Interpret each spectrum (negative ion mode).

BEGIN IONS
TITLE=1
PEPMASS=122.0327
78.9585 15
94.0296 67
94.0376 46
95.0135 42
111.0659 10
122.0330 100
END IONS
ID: Neutral losses: CO to 94.0376. Retention 920 s. CE 40.

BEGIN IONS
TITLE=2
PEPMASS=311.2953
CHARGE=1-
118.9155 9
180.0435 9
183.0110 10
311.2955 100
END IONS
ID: Composition C20H39O2-; not identified further. Retention 923 s. CE 40.

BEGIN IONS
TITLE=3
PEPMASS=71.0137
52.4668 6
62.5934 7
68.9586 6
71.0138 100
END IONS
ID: Ion formula probably C3H3O2-. Possibly formed in the source. Retention 928 s. CE 40.

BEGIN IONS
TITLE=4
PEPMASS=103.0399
57.0342 100 C3H5O-
71.0499 38
103.0397 53 C4H7O3- (precursor)
END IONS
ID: Composition C4H7O3-; not identified further. This scan alone may not settle the call. Confidence 0.98. Retention 928 s. CE 40.

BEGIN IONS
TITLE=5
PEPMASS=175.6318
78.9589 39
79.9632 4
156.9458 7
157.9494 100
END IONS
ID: Reads as inorganic or metal-containing ion. Confidence 0.80. The spectrum may be mixed. Retention 930 s. CE 40.

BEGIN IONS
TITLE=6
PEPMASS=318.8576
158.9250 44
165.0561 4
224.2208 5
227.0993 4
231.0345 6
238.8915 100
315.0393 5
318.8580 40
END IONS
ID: Reads as inorganic or metal-containing ion. Confidence 0.65. Retention 931 s. CE 40.

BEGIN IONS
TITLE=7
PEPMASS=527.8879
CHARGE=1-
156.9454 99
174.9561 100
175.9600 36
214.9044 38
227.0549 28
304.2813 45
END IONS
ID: Reads as inorganic or metal-containing ion. Confidence 0.80. Retention 936 s. CE 40.

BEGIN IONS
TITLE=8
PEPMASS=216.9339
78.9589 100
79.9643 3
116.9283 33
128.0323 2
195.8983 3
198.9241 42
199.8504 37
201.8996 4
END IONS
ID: Reads as inorganic or metal-containing ion. Confidence 0.80. The spectrum may be mixed. Retention 941 s. CE 40.

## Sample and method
Mass spectrometer: Thermo Q Exactive HF-X Orbitrap
Preparation in this study: Tissue (10 mg) extracted in 80% methanol with heavy-labelled internal standards; HILIC ZIC-pHILIC pH 9; Q Exactive HF-X, positive/negative polarity switching, full MS; pooled QC injected regularly.
Method: data-dependent MS/MS, negative mode
Run type: pooled QC
Sample: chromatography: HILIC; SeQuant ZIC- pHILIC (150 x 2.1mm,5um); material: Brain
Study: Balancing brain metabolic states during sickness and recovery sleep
